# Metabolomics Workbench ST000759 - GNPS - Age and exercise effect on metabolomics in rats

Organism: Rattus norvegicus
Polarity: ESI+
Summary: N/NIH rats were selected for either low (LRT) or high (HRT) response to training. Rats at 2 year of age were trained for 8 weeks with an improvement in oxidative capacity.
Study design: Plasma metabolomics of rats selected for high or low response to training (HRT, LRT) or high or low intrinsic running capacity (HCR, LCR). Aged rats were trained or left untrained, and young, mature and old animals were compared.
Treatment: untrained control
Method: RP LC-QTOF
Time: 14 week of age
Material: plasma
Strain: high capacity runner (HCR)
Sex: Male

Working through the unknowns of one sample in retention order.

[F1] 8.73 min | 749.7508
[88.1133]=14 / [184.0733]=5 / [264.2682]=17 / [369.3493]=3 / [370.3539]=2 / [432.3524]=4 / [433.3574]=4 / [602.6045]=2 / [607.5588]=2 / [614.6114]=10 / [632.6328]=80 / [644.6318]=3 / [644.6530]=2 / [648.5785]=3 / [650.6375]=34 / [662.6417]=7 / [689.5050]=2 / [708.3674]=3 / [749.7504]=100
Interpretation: A weak lead: Cer 48:2;O2, C48H93NO3, [M+NH4]+. This scan alone may not settle the call. (p = 0.61).
Peak assignments: 88.1133 = C5H14N+; 264.2682 = C18H34N+; 632.6328 = C42H82NO2+ (C6H15NO lost); 662.6417 = C43H84NO3+ (C5H13N lost); 749.7504 = precursor

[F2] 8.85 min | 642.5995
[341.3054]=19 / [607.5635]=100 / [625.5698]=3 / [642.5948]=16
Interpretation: Best ion formula, uncertain: C39H80NO5+.
Peak assignments: 341.3054 = C21H41O3+; 607.5635 = C39H75O4+ (H2O + NH3 lost)

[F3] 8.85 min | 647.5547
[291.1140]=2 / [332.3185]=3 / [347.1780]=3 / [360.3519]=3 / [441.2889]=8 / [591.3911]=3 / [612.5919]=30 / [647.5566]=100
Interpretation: Best ion formula, uncertain: C39H76NaO5+.

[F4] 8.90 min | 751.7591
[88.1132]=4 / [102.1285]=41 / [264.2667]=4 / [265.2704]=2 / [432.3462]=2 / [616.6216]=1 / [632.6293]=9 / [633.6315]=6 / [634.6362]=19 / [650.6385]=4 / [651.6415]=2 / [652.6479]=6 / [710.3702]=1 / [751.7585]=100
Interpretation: By mass alone: 102.1285 C6H16N+, 88.1132 C5H14N+. Ranked ion formulas (unconfirmed): C48H99N2O3+ (score 0.20, explains 49%).

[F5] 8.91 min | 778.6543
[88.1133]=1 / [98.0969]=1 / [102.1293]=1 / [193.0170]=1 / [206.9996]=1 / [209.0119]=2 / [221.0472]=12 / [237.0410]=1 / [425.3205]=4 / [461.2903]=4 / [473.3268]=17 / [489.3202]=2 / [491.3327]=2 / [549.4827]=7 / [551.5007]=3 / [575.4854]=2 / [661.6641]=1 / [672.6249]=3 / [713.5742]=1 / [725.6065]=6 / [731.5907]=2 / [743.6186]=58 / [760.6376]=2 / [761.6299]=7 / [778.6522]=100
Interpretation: Neutral losses: NH3 to 761.6299, H2O + NH3 to 743.6186.

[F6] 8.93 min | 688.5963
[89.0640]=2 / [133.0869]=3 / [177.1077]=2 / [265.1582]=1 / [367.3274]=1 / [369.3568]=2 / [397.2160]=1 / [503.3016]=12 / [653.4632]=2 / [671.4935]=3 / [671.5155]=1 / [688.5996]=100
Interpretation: Composition C42H83KNO3+; not identified further. This ion alone may not settle the call.

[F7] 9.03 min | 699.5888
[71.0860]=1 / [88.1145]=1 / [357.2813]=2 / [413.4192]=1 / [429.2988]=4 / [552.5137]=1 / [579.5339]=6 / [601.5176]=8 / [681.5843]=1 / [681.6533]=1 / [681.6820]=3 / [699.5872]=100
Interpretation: Reads as inorganic or metal-containing ion. (p = 0.80)

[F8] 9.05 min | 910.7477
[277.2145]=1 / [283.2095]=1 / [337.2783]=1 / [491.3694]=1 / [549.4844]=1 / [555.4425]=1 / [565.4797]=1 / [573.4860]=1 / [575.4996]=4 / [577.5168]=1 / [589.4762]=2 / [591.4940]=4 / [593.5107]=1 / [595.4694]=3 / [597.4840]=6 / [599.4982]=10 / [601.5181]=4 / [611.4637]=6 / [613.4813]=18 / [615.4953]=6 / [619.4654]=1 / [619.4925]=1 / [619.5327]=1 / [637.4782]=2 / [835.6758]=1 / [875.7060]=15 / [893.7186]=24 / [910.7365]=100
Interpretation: Best ion formula, uncertain: C55H101NNaO7+. This ion alone may not settle the call. (p = 0.86).
Peak assignments: 589.4762 = C35H66NaO5+; 591.4940 = C35H68NaO5+; 595.4694 = C37H64NaO4+; 599.4982 = C37H68NaO4+; 611.4637 = C37H64NaO5+; 637.4782 = C39H66NaO5+; 893.7186 = C55H98NaO7+ (NH3 lost)

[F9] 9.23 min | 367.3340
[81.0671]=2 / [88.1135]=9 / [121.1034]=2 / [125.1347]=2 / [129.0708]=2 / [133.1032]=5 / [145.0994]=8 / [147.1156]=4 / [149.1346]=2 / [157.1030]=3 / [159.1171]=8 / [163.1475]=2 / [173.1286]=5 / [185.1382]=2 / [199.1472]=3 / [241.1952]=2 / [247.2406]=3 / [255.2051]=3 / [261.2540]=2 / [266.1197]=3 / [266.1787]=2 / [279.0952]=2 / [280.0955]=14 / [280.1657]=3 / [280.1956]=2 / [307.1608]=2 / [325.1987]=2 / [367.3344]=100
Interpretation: Best ion formula, uncertain: C27H43+.

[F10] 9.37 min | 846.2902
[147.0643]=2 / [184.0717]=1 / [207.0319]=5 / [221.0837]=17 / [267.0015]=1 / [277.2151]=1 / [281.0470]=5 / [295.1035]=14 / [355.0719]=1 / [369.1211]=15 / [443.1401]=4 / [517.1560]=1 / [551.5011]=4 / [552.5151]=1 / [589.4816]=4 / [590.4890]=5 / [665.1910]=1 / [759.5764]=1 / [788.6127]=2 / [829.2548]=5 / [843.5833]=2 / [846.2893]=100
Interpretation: Reads as siloxane background ion. (p = 0.95)

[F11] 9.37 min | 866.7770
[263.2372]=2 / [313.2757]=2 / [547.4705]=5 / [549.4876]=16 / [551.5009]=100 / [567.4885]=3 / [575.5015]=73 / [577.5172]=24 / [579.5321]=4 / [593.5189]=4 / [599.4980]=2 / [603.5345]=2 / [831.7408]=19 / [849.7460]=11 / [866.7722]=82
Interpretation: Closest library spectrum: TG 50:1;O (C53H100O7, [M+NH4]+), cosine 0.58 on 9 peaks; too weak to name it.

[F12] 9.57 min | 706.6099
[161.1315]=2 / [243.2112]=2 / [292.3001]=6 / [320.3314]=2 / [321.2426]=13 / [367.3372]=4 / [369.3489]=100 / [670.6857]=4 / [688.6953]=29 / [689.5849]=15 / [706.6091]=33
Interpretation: Composition C47H80NO3+; not identified further. This scan alone may not settle the call.

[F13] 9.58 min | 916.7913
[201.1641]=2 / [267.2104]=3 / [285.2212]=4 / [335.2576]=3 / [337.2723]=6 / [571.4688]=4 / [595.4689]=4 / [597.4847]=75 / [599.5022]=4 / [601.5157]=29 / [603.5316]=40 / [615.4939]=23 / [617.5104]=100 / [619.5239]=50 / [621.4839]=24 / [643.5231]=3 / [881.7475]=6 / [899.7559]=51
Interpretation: Likely formula C57H102O7 ([M+NH4]+, ion C57H106NO7+).

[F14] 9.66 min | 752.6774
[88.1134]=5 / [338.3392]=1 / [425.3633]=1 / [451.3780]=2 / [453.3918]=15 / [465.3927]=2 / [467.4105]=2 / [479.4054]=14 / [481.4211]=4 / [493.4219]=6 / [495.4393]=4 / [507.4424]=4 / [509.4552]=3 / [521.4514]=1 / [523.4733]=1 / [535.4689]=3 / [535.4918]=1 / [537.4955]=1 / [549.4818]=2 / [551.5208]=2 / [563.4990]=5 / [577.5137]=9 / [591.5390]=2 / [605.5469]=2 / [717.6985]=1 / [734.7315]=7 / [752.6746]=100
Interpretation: Best ion formula, uncertain: C46H90NO6+.

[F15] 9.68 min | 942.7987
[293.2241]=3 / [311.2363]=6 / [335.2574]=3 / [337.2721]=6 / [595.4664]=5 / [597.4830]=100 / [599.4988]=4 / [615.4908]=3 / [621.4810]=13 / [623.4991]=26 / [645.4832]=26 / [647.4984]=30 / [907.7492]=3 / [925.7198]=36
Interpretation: Composition C57H109NNaO7+; not identified further. This ion alone may not settle the call.

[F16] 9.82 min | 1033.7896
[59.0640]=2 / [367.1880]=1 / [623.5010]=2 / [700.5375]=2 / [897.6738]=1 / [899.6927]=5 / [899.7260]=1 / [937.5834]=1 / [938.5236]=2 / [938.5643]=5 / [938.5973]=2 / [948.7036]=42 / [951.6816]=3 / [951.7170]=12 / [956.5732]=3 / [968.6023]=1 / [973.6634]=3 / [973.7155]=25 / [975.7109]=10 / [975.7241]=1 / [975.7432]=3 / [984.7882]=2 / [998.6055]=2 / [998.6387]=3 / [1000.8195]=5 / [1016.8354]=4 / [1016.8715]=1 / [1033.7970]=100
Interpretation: Best ion formula, uncertain: C67H105N2O6+. This ion alone may not settle the call. (p = 0.83).
Peak assignments: 948.7036 = C62H94NO6+ (C5H11N lost); 973.7155 = C64H95NO6+•; 975.7432 = C65H99O6+ (C2H6N2 lost); 1033.7970 = precursor

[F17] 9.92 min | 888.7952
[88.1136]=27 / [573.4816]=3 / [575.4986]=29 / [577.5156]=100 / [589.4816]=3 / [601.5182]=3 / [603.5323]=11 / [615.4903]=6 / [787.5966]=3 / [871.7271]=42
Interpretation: Composition C56H106NO6+; not identified further. This scan alone may not settle the call. (p = 0.95).
Peak assignments: 577.5156 = C37H69O4+; 603.5323 = C39H71O4+

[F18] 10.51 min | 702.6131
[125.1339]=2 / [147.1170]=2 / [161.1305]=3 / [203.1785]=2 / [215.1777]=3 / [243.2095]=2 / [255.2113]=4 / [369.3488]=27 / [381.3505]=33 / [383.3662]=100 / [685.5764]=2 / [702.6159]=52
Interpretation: Tentatively SE 28:1/20:5, CCC=CCC=CCC=CCC=CCC=CCCCC(=O)OC1CCC2(C)C(=CCC3C2CCC2(C)C(C(C)CCC(C)C(C)C)CCC32)C1 or a related isomer (C48H76O2, [M+NH4]+). (p = 0.56).
Possible structures for C48H76O2 [M+NH4]+ (probability): SE 28:1/20:5, CCC=CCC=CCC=CCC=CCC=CCCCC(=O)OC1CCC2(C)C(=CCC3C2CCC2(C)C(C(C)CCC(C)C(C)C)CCC32)C1, p=0.56; not listed, p=0.44
Peak assignments: 255.2113 = C19H27+; 381.3505 = C28H45+; 383.3662 = C28H47+; 702.6159 = precursor

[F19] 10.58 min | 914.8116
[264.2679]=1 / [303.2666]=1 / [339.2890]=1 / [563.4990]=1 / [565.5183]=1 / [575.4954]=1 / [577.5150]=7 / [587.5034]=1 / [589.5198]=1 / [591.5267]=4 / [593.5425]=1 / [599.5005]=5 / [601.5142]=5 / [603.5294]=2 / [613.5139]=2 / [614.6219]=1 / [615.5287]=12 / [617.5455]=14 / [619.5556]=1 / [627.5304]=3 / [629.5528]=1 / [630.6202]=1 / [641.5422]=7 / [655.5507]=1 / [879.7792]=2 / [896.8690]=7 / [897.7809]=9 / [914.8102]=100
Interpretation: Composition C58H108NO6+; not identified further.
